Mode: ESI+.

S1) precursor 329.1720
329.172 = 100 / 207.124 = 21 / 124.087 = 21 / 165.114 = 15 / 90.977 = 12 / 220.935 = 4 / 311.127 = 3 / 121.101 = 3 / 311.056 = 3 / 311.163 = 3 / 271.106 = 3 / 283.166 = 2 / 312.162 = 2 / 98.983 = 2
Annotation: Ion formula probably C18H26NaO4+. This scan alone may not settle the call. Eluted at 7.1 min.

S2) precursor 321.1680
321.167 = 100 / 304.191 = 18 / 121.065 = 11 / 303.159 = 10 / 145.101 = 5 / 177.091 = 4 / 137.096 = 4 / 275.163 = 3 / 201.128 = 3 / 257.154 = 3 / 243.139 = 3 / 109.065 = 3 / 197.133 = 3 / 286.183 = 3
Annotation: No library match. No confident formula. Mass differences fit CH2O2 to 275.163. Fragments with one fitting formula: 145.101 C11H13+, 109.065 C7H9O+. Eluted at 7.0 min.

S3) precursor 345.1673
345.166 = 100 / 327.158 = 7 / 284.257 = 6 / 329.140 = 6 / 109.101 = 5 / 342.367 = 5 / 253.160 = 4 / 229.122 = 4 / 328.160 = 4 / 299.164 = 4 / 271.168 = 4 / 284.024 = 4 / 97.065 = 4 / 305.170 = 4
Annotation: Ion formula probably C18H26NaO5+. Eluted at 7.0 min.

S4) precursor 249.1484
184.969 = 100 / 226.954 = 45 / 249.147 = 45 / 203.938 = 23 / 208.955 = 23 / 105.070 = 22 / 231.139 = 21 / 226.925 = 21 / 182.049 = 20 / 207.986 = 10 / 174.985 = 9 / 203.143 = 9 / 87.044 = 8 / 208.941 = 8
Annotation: Ion C15H21O3+, likely [M+H]+ of C15H20O3; structure open. Much of the strong signal is not assigned to this ion. Eluted at 7.1 min.

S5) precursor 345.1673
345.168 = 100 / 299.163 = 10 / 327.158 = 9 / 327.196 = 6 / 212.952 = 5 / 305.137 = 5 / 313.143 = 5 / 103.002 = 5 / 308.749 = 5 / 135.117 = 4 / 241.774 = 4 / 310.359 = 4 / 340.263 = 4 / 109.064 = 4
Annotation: Ion formula probably C18H26NaO5+. Eluted at 6.9 min.

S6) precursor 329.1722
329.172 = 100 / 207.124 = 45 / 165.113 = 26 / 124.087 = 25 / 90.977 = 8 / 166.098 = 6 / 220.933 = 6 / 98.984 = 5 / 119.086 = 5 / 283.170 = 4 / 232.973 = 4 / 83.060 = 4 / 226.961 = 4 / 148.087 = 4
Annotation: Ion formula probably C18H26NaO4+. This scan alone may not settle the call. Eluted at 6.9 min.

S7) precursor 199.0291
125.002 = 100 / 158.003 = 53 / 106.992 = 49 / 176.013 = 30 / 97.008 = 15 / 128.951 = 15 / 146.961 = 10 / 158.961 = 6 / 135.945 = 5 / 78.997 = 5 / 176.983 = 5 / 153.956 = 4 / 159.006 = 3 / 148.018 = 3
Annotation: Likely inorganic or metal-containing ion. This scan alone may not settle the call. Eluted at 6.9 min.

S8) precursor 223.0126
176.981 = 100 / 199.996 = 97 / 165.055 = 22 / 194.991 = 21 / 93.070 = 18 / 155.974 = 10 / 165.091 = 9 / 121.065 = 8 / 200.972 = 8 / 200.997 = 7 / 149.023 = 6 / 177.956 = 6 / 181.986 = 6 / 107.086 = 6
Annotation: Likely metal adduct ion. Eluted at 7.0 min.

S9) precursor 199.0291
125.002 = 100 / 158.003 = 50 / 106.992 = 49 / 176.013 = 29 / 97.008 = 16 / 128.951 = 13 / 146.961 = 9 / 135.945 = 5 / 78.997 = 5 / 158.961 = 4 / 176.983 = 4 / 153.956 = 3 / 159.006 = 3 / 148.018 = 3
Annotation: Likely inorganic or metal-containing ion. This scan alone may not settle the call. Eluted at 7.1 min.

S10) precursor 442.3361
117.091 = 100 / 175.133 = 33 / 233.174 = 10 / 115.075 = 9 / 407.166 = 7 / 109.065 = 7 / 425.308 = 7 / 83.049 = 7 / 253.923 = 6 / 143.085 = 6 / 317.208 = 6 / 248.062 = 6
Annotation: Likely PPG (7), CC(O)COC(C)COC(C)COC(C)COC(C)COC(C)COC(C)CO (C21H44O8, [M+NH4]+). Likely class: Organooxygen compounds. Eluted at 7.1 min.
Possible structures for C21H44O8 [M+NH4]+ (probability): PPG (7), CC(O)COC(C)COC(C)COC(C)COC(C)COC(C)COC(C)CO (74%); CC(O)COCC(C)OCC(C)OCC(C)OCC(C)OCC(C)OCC(C)O (4%); something else (22%)
Assigned peaks: m/z 83.049 C5H7O+; m/z 109.065 C7H9O+; m/z 115.075 C6H11O2+; m/z 117.091 C6H13O2+; m/z 143.085 C11H11+; m/z 175.133 C9H19O3+; m/z 233.174 C12H25O4+

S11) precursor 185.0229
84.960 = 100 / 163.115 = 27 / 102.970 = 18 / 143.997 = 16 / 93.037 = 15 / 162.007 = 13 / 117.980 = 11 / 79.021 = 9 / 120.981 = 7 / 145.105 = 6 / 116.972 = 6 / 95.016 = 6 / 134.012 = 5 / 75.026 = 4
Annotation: Probably not a sample metabolite as such: calcium adduct ion, CaC5H9N2O3+. This scan alone may not settle the call. Eluted at 7.0 min.

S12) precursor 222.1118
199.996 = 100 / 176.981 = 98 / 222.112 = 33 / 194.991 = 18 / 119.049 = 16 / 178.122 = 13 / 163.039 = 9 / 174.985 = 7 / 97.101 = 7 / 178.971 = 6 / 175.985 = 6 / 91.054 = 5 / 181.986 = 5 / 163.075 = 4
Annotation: Ion formula probably C12H16NO3+. This scan alone may not settle the call. Much of the strong signal is not assigned to this ion. Eluted at 7.0 min.

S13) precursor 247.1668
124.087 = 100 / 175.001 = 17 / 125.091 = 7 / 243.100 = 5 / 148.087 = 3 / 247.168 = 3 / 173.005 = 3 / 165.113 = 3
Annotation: Ion formula probably C12H19N6+. This scan alone may not settle the call. Eluted at 6.9 min.
Assigned peaks: m/z 124.087 C6H10N3+; m/z 247.168 C12H19N6+ precursor

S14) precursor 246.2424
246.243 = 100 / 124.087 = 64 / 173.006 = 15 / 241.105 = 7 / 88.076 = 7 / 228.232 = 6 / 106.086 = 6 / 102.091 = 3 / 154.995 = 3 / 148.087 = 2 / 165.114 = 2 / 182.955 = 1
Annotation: The ion is C14H32NO2+. Eluted at 7.0 min.

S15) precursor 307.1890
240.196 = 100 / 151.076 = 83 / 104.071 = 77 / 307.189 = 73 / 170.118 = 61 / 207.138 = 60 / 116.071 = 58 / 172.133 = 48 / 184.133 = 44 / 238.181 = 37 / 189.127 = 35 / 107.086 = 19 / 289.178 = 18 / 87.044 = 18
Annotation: The ion is C18H27O4+. This scan alone may not settle the call. Eluted at 6.9 min.

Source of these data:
Source given for the study: environmental samples
Acquired on: Q Exactive
Preparation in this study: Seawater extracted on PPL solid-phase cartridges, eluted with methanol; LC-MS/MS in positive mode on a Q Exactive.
Material: seawater dissolved organic matter
Method: positive mode
Extract: PPL solid-phase extraction
Data set: Marine DOM Hawaii K-Bay Survey
